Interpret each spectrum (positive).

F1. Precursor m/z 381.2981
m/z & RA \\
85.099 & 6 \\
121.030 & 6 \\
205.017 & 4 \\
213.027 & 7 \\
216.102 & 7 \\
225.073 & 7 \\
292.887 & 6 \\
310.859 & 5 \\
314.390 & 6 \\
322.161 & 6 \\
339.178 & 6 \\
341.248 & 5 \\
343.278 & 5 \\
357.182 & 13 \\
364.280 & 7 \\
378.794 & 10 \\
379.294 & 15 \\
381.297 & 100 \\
Tentative composition C23H41O4+. A better scan would help confirm this. RT = 10.2 min

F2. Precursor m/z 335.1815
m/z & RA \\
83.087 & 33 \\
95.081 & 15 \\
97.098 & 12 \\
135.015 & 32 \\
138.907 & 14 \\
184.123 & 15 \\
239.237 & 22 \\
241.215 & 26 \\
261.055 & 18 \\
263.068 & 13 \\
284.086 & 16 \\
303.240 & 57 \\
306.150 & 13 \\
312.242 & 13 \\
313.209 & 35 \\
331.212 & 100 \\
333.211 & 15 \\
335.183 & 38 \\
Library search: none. Formula: undetermined. By mass alone: 83.087 C6H11+. RT = 10.1 min

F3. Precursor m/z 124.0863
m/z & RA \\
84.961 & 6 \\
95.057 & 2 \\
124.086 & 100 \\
Tentative composition C6H10N3+. A better scan would help confirm this. RT = 10.1 min

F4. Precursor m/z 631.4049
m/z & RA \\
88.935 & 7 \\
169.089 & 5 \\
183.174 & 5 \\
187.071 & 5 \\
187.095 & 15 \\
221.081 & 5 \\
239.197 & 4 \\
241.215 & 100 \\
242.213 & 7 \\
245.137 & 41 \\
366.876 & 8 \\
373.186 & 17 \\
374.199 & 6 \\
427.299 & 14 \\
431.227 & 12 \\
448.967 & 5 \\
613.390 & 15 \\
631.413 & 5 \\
Ion C33H59O11+, likely [M+H]+ of C33H58O11; structure open. Another ion of the same compound would help confirm this. (p = 0.84). RT = 10.0 min.
Peak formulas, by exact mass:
613.390 C33H57O10+ (loss of H2O)
431.227 C21H35O9+
373.186 C18H29O8+
245.137 C12H21O5+
241.215 C15H29O2+
221.081 C12H13O4+
187.095 C9H15O4+
183.174 C12H23O+

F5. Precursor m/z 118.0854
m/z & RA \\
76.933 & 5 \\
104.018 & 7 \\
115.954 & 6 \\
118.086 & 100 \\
Tentative composition C5H12NO2+. RT = 10.1 min

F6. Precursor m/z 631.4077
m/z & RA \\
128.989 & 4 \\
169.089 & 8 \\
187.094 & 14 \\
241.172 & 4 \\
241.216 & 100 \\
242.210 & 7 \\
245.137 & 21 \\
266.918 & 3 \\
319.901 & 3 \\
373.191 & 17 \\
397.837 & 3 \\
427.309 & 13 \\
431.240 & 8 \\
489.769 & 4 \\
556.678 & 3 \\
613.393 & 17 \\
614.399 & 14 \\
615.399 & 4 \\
Ion C33H59O11+, likely [M+H]+ of C33H58O11; structure open. Another ion of the same compound would help confirm this. (p = 0.82). RT = 10.0 min.
Peak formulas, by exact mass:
613.393 C33H57O10+ (loss of H2O)
427.309 C24H43O6+
245.137 C12H21O5+
241.216 C15H29O2+

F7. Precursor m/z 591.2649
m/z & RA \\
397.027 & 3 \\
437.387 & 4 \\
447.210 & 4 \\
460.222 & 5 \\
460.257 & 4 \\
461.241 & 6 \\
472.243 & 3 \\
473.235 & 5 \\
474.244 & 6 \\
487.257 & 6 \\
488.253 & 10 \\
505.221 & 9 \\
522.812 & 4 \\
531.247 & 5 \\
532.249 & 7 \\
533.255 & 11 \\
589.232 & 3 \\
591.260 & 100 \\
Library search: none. Formula: undetermined. Mass differences fit C2H4O2 to 531.247. RT = 9.9 min

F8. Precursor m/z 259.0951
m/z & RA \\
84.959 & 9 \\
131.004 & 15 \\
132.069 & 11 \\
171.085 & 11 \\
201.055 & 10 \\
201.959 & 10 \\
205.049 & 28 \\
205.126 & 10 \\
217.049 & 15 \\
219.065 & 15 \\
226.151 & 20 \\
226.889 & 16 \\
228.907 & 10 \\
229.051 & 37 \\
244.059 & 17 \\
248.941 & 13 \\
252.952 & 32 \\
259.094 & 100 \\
Composition C15H15O4+; not identified further. A better scan would help confirm this. RT = 10.3 min

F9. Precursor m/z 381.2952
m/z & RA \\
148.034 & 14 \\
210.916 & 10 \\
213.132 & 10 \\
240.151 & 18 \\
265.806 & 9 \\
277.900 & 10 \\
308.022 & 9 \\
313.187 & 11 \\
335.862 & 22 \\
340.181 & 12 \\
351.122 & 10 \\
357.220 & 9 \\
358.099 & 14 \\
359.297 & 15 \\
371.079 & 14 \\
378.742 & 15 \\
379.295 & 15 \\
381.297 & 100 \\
Tentative composition C21H42NaO4+. Another ion of the same compound would help confirm this. Some main peaks are unassigned, so the spectrum may be mixed. RT = 10.2 min

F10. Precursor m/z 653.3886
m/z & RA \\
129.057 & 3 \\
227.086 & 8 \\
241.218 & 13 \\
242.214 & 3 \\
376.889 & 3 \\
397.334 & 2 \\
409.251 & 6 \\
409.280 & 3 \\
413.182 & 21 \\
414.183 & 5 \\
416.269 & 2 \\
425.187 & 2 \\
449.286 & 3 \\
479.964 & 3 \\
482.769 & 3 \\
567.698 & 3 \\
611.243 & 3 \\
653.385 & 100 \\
Ion C33H58NaO11+, likely [M+Na]+ of C33H58O11; structure open. A better scan would help confirm this. (p = 0.85). RT = 10.0 min.
Peak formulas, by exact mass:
653.385 C33H58NaO11+ precursor
413.182 C20H29O9+
409.280 C20H41O8+
397.334 C24H45O4+
241.218 C15H29O2+
227.086 C18H11+

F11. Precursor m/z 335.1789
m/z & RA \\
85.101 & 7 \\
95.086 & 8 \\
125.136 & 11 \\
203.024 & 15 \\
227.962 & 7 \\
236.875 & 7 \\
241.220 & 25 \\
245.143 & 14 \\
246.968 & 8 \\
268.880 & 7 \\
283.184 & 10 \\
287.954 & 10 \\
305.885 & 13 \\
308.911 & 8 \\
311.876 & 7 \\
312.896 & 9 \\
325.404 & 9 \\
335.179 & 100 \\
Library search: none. Formula: undetermined. By mass alone: 95.086 C7H11+, 85.101 C6H13+. RT = 10.0 min

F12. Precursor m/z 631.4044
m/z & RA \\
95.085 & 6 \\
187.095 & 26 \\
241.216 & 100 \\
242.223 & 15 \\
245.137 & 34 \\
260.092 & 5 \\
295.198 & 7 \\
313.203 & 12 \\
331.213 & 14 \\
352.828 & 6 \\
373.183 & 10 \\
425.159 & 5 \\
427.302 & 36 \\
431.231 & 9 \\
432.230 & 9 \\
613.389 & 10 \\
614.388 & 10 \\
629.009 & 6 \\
Ion C33H59O11+, likely [M+H]+ of C33H58O11; structure open. Another ion of the same compound would help confirm this. (p = 0.85). RT = 10.0 min.
Peak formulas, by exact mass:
613.389 C33H57O10+ (loss of H2O)
431.231 C21H35O9+
427.302 C24H43O6+
373.183 C18H29O8+
331.213 C17H31O6+
313.203 C17H29O5+
245.137 C12H21O5+
241.216 C15H29O2+
187.095 C9H15O4+
95.085 C7H11+

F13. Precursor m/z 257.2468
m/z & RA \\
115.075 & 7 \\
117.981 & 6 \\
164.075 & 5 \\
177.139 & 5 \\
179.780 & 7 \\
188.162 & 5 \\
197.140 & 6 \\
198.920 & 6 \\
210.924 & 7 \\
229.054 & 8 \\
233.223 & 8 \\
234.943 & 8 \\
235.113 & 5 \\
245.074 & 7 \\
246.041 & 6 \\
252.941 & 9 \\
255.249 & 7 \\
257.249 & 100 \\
Tentative composition C16H33O2+. A better scan would help confirm this. RT = 10.1 min

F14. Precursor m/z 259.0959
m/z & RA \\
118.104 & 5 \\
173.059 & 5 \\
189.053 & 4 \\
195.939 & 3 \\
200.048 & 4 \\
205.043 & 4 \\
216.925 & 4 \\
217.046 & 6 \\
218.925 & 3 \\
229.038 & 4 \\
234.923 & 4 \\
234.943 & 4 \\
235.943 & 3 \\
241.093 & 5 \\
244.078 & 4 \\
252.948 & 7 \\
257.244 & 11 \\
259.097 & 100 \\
Composition C15H15O4+; not identified further. A better scan would help confirm this. RT = 10.1 min

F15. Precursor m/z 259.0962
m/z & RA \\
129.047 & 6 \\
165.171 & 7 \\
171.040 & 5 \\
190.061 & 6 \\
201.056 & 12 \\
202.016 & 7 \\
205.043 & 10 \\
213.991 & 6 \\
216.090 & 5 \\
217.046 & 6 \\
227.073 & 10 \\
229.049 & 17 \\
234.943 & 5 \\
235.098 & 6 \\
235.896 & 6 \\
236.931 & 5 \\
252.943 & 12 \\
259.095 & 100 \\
Tentative composition C15H15O4+. RT = 9.8 min

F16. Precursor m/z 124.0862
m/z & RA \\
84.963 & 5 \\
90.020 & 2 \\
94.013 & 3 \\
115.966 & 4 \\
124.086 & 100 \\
Tentative composition C6H10N3+. A better scan would help confirm this. RT = 10.1 min

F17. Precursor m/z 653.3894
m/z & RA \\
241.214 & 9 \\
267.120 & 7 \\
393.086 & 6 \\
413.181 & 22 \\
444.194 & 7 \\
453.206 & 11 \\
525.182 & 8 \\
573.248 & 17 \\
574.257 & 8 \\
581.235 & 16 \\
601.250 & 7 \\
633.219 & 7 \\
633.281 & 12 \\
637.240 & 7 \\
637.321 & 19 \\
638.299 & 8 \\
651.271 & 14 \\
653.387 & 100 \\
Composition C33H58NaO11+; not identified further. A better scan would help confirm this. RT = 10.0 min

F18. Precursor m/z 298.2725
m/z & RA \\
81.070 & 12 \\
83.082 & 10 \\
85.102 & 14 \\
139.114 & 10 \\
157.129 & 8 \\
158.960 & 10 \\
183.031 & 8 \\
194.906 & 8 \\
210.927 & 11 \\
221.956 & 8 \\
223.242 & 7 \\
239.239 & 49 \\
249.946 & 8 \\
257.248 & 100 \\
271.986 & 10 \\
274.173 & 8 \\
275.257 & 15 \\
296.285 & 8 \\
Tentative composition C18H36NO2+. (p = 0.87). RT = 10.1 min.
Peak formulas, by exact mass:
257.248 C16H33O2+ (loss of C2H3N)
223.242 C16H31+ (loss of C2H5NO2)
85.102 C6H13+
81.070 C6H9+

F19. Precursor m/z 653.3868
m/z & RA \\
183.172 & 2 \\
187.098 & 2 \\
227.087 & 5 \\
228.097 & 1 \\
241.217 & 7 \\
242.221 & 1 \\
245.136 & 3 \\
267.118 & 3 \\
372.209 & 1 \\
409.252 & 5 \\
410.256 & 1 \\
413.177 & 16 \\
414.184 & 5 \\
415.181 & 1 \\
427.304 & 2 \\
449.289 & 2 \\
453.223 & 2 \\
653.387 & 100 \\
Ion C33H58NaO11+, likely [M+Na]+ of C33H58O11; structure open. (p = 0.86). RT = 10.1 min.
Peak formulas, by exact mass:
653.387 C33H58NaO11+ precursor
409.252 C21H38NaO6+
241.217 C15H29O2+
187.098 C9H15O4+

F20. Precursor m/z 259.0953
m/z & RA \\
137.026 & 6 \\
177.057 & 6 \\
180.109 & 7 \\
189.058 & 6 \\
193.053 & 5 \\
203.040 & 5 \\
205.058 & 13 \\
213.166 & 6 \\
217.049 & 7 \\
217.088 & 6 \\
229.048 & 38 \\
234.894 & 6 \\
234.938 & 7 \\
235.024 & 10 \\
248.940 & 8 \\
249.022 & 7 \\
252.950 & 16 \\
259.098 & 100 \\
Composition C15H15O4+; not identified further. A better scan would help confirm this. RT = 9.8 min

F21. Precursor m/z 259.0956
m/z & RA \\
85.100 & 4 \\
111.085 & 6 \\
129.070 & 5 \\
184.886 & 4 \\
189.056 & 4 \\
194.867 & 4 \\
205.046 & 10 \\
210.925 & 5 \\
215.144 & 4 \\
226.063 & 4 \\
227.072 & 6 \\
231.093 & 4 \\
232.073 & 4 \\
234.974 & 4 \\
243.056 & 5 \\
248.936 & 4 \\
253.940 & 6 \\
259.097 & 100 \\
Composition C15H15O4+; not identified further. A better scan would help confirm this. RT = 10.3 min

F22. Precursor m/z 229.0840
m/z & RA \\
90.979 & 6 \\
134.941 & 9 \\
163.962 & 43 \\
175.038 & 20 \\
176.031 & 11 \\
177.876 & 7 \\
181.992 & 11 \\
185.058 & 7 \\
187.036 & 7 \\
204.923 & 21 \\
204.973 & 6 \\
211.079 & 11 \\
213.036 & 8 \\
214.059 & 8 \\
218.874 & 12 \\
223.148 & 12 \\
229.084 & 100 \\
Composition C14H13O3+; not identified further. A better scan would help confirm this. Some main peaks are unassigned, so the spectrum may be mixed. RT = 10.2 min

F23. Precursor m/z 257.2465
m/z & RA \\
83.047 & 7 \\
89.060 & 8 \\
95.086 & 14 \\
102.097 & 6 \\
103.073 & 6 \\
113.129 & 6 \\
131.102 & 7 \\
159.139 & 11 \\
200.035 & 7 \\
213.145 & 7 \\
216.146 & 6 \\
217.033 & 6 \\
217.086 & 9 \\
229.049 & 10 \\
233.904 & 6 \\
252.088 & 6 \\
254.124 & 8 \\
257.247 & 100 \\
Tentative composition C16H33O2+. RT = 10.1 min

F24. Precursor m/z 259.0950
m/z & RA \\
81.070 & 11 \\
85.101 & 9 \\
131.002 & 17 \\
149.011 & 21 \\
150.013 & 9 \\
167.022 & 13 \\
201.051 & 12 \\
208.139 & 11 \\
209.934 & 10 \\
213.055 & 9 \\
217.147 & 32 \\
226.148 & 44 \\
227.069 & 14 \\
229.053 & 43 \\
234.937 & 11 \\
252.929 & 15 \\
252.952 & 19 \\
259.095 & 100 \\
Composition C15H15O4+; not identified further. A better scan would help confirm this. Some main peaks are unassigned, so the spectrum may be mixed. RT = 10.3 min

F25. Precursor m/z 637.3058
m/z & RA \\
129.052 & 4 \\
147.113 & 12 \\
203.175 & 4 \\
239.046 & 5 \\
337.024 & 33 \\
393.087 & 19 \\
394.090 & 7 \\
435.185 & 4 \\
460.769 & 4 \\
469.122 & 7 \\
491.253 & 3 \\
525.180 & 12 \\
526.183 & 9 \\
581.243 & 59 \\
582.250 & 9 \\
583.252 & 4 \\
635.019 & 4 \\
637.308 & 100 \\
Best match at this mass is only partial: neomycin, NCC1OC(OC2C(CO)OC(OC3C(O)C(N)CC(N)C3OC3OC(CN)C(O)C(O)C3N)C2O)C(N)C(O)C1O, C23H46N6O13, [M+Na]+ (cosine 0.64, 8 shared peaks). Formula: undetermined. Mass differences fit C4H8 to 581.243. RT = 10.0 min

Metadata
Sample origin: Citrus sinensis
Instrument: maXis 4G
Preparation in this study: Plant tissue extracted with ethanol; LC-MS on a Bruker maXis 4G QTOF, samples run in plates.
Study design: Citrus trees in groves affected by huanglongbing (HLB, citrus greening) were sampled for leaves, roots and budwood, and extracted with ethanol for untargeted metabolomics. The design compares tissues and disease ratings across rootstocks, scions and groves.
Sample: strain: Hamlin; hlb disease rating: 2; genotype: rootstock: Swingle; material: Budwood; health: Survivor
Data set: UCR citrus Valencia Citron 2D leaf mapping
